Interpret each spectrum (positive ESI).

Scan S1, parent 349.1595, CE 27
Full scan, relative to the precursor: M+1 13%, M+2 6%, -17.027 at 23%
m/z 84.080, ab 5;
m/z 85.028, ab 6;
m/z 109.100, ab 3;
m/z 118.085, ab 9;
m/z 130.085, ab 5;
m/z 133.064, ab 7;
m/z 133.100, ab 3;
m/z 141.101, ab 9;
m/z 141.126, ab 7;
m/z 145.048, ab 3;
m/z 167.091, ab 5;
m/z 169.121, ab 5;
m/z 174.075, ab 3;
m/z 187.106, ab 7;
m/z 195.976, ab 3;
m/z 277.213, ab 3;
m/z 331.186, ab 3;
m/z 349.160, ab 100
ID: Precursor loses C6H10O5 to 187.106. Small ions: 133.100 C10H13+, 118.085 C5H12NO2+, 109.100 C8H13+, 85.028 C4H5O2+, 84.080 C5H10N+. Formula candidates: C14H25N2O8+, score 0.23. Retention 0.7 min.

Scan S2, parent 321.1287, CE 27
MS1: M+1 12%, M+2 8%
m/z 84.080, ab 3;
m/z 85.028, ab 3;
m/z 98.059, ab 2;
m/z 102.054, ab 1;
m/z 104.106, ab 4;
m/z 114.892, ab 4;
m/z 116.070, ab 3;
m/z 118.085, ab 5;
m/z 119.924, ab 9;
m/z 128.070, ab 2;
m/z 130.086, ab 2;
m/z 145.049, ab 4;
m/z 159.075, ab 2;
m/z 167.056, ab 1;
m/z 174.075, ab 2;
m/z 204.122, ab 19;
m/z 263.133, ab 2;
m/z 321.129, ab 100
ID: Precursor loses C6H10O5 to 159.075. Small ions: 159.075 C6H11N2O3+, 130.086 C6H12NO2+, 118.085 C5H12NO2+, 116.070 C5H10NO2+, 104.106 C5H14NO+, 102.054 C4H8NO2+, 85.028 C4H5O2+, 84.080 C5H10N+. Retention 0.6 min.

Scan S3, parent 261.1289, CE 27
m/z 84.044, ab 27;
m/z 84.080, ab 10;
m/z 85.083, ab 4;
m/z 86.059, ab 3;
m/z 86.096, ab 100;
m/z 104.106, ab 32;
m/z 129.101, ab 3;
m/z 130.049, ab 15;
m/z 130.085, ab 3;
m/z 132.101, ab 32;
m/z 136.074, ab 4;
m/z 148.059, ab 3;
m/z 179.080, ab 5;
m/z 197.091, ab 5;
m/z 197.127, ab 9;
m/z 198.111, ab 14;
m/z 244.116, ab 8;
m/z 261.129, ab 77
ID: Unassigned. The spectrum may be mixed. Retention 0.7 min.

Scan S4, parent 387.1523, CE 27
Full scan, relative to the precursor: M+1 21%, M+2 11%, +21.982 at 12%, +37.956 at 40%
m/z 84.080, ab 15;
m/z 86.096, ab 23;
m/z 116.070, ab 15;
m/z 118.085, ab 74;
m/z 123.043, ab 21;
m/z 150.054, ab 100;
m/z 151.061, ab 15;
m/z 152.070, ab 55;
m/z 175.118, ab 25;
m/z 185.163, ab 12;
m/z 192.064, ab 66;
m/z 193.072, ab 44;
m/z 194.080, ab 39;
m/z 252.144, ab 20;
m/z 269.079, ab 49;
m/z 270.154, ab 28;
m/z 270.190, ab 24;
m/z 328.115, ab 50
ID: Small ions: 152.070 C8H10NO2+, 123.043 C7H7O2+, 118.085 C5H12NO2+, 116.070 C5H10NO2+, 86.096 C5H12N+, 84.080 C5H10N+. Retention 0.6 min.

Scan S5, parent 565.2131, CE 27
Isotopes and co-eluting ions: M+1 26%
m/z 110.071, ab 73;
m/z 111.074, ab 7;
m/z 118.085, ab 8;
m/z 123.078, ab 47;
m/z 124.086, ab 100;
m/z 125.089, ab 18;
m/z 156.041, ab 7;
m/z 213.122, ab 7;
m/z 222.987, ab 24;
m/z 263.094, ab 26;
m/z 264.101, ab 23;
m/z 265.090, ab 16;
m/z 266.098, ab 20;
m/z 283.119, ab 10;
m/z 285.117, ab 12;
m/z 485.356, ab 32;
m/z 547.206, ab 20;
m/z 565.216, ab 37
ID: Small ions: 124.086 C6H10N3+, 118.085 C5H12NO2+, 110.071 C5H8N3+. Formula candidates: C19H34N8O10P+, score 0.16. Retention 0.6 min.

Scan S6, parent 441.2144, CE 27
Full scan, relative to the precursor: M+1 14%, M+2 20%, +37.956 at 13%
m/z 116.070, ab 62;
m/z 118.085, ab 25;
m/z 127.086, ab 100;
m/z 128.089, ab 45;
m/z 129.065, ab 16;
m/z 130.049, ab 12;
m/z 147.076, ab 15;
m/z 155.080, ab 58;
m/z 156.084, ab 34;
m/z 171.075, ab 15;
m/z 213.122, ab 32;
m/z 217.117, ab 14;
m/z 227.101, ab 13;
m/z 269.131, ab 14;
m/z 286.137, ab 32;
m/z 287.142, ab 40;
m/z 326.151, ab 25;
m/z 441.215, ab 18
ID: Small ions: 171.075 C7H11N2O3+, 147.076 C5H11N2O3+, 130.049 C5H8NO3+, 129.065 C5H9N2O2+, 127.086 C6H11N2O+, 118.085 C5H12NO2+, 116.070 C5H10NO2+. Retention 0.6 min.

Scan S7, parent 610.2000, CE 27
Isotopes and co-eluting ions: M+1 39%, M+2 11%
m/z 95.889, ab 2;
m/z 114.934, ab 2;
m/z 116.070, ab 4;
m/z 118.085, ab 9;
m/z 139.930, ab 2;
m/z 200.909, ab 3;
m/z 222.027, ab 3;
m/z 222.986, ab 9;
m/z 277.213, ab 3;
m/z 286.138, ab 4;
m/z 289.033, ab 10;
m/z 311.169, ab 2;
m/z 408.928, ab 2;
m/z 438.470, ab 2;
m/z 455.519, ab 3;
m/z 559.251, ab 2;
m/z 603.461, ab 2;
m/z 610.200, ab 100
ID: Small ions: 118.085 C5H12NO2+, 116.070 C5H10NO2+. Formula candidates: C19H43NNaO15P2+, score 0.14. Retention 0.7 min.

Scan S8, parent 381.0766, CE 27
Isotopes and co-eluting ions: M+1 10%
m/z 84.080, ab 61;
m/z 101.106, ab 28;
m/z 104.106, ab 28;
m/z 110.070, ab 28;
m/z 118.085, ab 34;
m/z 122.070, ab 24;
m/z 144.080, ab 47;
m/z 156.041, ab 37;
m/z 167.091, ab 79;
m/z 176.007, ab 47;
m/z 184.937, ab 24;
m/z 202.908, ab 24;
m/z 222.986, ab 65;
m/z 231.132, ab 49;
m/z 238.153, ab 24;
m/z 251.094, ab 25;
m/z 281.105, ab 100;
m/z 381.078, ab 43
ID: Small ions: 144.080 C10H10N+, 122.070 C6H8N3+, 118.085 C5H12NO2+, 110.070 C5H8N3+, 104.106 C5H14NO+, 101.106 C5H13N2+, 84.080 C5H10N+. Retention 0.7 min.

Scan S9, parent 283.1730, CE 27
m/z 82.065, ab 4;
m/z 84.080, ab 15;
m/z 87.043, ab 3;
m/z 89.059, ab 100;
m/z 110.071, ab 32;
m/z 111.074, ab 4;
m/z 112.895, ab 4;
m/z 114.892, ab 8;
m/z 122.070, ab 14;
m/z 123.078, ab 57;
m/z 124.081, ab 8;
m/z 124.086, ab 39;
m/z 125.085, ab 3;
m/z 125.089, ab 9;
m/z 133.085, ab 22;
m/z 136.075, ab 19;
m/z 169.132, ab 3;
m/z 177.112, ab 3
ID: Small ions: 133.085 C6H13O3+, 89.059 C4H9O2+, 84.080 C5H10N+. The spectrum may be mixed. Retention 0.6 min.

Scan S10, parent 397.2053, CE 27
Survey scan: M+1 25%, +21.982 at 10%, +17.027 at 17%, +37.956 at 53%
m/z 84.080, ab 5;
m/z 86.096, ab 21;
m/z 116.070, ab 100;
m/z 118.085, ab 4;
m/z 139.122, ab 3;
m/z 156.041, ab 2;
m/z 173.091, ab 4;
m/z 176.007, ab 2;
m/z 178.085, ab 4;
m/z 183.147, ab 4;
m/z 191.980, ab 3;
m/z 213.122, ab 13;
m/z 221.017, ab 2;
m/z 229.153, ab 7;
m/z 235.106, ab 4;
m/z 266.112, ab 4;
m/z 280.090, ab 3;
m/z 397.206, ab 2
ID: Small ions: 116.070 C5H10NO2+, 86.096 C5H12N+. Retention 0.6 min.

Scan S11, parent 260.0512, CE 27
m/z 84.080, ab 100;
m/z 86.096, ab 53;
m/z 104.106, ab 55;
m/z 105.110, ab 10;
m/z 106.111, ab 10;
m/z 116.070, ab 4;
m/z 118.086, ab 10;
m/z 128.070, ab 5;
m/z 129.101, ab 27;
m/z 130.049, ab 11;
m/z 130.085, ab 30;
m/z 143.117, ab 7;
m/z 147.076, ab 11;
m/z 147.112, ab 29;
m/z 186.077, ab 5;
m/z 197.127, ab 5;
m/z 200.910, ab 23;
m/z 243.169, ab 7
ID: Small ions: 130.049 C5H8NO3+, 118.086 C5H12NO2+, 104.106 C5H14NO+. The spectrum may be mixed. Retention 0.7 min.

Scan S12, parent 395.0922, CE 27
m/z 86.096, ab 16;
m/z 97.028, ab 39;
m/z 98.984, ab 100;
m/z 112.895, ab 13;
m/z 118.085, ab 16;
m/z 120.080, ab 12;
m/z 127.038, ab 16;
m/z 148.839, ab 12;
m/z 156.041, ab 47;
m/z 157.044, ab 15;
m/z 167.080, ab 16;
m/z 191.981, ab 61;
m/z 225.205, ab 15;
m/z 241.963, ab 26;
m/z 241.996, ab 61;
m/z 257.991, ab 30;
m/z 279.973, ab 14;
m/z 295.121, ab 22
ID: Small ions: 120.080 C8H10N+, 118.085 C5H12NO2+, 97.028 C5H5O2+, 86.096 C5H12N+. The spectrum may be mixed. Retention 0.6 min.

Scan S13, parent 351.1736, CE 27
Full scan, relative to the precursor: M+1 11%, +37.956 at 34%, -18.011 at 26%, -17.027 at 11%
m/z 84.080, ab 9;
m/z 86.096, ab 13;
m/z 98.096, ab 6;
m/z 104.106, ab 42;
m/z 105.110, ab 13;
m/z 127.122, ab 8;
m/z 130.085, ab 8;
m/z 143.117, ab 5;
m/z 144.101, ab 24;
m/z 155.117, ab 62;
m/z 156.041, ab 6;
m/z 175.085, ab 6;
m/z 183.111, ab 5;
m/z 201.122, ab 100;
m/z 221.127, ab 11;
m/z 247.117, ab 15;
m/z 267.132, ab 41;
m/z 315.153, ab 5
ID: Small ions: 155.117 C8H15N2O+, 144.101 C7H14NO2+, 127.122 C7H15N2+, 104.106 C5H14NO+, 98.096 C6H12N+, 86.096 C5H12N+, 84.080 C5H10N+. Retention 0.7 min.

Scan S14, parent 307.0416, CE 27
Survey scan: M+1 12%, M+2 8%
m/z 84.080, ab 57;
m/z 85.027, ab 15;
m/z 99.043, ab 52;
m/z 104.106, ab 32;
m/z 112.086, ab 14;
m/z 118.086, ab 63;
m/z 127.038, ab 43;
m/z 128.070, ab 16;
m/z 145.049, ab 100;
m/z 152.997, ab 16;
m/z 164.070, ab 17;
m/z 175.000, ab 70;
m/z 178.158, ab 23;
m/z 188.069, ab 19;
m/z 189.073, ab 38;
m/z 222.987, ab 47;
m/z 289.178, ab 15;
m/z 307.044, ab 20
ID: Small ions: 127.038 C6H7O3+, 112.086 C5H10N3+, 104.106 C5H14NO+, 99.043 C5H7O2+, 85.027 C4H5O2+, 84.080 C5H10N+. Retention 0.6 min.

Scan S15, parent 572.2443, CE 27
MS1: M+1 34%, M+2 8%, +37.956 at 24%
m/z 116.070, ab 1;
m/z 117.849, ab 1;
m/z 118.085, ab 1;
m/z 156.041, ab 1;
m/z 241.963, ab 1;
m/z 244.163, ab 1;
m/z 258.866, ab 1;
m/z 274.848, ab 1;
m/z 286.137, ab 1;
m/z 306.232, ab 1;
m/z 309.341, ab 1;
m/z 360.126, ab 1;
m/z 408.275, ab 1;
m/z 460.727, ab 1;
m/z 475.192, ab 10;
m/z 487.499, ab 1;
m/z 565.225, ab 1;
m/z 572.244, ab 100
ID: Small ions: 118.085 C5H12NO2+, 116.070 C5H10NO2+. Retention 0.6 min.

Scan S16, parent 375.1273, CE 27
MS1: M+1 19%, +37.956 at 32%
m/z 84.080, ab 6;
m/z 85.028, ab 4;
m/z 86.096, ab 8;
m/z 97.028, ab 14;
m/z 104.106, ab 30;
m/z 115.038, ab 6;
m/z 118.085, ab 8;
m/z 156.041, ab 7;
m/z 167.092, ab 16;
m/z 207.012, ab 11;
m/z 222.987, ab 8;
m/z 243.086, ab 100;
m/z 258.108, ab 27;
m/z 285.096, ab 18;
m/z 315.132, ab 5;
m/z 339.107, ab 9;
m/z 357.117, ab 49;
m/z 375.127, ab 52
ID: Ion formula probably C17H19N4O6+. Estimated probability 0.75. Retention 0.6 min.
Annotated peaks: m/z 375.127 C17H19N4O6+ precursor; m/z 357.117 C17H17N4O5+ loss of H2O; m/z 339.107 C17H15N4O4+ loss of 2 H2O; m/z 285.096 C14H13N4O3+ loss of C3H6O3; m/z 243.086 C12H11N4O2+; m/z 167.092 C7H11N4O+; m/z 118.085 C5H12NO2+; m/z 115.038 C5H7O3+; m/z 97.028 C5H5O2+; m/z 86.096 C5H12N+; m/z 85.028 C4H5O2+; m/z 84.080 C5H10N+

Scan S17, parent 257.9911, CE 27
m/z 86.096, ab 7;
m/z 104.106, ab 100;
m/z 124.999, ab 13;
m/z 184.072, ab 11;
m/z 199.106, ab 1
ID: No confident match or formula. The spectrum may be mixed. Retention 0.7 min.

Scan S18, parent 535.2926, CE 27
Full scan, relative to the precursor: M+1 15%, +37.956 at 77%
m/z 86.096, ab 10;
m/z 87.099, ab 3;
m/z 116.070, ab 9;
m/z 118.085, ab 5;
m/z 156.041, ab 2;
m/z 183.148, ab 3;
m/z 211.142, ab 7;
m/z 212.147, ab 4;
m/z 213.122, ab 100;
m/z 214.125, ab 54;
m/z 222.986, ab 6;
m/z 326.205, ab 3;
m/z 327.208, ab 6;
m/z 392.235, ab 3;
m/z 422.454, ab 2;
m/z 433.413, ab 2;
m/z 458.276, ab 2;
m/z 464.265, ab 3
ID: Likely formula C26H39N5O7 ([M+H]+, ion C26H40N5O7+). The selected precursor is its M+1 isotope peak. Estimated probability 0.77. Retention 0.6 min.

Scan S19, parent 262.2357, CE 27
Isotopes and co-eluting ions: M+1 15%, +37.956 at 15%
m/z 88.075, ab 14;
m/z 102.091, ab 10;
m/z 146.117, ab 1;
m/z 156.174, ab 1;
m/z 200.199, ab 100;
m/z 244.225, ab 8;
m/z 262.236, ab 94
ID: Small ions: 102.091 C5H12NO+, 88.075 C4H10NO+. Retention 0.7 min.

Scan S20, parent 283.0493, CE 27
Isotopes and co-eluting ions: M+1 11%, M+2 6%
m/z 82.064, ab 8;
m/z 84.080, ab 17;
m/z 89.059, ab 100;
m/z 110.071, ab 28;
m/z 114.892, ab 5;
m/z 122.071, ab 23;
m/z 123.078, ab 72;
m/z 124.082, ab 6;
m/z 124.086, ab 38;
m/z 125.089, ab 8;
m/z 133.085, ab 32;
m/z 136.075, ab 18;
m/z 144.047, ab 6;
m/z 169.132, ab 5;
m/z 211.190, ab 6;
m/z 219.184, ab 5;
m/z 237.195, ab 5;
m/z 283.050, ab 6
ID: Formula candidates: C10H11N4O4S+, score 0.89. Top candidate: [M+H]+ of C10H10N4O4S. If C10H11N4O4S+: assigned ions: 136.075 C8H10NO+, 122.071 C6H8N3+, 110.071 C5H8N3+, 82.064 C5H8N+. Retention 0.7 min.

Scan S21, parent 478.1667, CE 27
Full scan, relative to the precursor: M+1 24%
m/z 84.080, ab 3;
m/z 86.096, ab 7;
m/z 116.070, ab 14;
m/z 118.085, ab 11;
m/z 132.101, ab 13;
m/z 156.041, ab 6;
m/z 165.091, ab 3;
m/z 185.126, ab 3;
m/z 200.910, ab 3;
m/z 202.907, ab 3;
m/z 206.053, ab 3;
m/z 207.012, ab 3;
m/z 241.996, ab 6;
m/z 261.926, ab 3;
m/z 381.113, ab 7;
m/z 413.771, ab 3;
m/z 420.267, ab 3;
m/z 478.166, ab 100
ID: Small ions: 132.101 C6H14NO2+, 118.085 C5H12NO2+, 116.070 C5H10NO2+, 86.096 C5H12N+, 84.080 C5H10N+. Retention 0.7 min.

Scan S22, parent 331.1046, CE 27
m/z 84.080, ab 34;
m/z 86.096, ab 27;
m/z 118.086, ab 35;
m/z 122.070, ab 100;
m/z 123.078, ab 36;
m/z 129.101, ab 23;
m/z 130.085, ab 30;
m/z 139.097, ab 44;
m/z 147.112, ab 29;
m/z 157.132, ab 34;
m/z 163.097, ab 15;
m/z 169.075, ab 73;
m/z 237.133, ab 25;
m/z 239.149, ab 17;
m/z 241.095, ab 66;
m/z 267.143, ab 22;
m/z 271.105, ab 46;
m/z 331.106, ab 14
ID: Small ions: 147.112 C6H15N2O2+, 139.097 C6H11N4+, 130.085 C6H12NO2+, 129.101 C6H13N2O+, 122.070 C6H8N3+, 118.086 C5H12NO2+, 86.096 C5H12N+, 84.080 C5H10N+. The spectrum may be mixed. Retention 0.6 min.

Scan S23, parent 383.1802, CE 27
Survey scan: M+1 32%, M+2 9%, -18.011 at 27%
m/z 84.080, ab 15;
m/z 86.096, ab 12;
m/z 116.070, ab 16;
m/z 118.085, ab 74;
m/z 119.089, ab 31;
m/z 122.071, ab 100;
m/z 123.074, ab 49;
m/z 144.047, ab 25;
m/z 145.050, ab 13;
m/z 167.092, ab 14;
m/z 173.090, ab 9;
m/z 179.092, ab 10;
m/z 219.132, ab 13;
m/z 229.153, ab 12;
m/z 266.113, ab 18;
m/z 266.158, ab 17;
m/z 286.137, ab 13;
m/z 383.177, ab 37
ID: Small ions: 173.090 C7H13N2O3+, 167.092 C7H11N4O+, 145.050 C7H5N4+, 122.071 C6H8N3+, 118.085 C5H12NO2+, 116.070 C5H10NO2+, 86.096 C5H12N+, 84.080 C5H10N+. Retention 0.7 min.

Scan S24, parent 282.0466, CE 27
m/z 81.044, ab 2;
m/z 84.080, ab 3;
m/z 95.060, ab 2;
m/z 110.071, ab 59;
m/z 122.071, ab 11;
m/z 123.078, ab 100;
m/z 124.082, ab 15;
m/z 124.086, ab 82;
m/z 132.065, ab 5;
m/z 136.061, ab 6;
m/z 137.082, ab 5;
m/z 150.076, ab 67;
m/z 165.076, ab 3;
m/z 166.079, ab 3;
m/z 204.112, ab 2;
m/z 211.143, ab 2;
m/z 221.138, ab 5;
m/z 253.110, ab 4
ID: Small ions: 132.065 C5H10NO3+, 124.086 C6H10N3+, 122.071 C6H8N3+, 110.071 C5H8N3+. The spectrum may be mixed. Retention 0.6 min.

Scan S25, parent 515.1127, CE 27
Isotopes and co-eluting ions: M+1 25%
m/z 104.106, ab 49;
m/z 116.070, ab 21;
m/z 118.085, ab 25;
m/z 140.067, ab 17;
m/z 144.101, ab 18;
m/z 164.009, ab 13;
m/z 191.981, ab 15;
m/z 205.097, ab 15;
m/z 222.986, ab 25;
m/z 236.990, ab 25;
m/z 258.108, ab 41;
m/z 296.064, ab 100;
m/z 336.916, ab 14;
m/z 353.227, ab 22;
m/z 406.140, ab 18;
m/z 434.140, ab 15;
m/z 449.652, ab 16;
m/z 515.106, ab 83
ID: Small ions: 118.085 C5H12NO2+, 116.070 C5H10NO2+, 104.106 C5H14NO+. Retention 0.6 min.

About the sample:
Organism: Helicoverpa armigera
Mass spectrometer: Thermo Fusion Tribrid Orbitrap
Medium: artificial diet
Time: late response (48 h)
Treatment: artificial diet (control)
Method: positive mode
Material: whole larvae
This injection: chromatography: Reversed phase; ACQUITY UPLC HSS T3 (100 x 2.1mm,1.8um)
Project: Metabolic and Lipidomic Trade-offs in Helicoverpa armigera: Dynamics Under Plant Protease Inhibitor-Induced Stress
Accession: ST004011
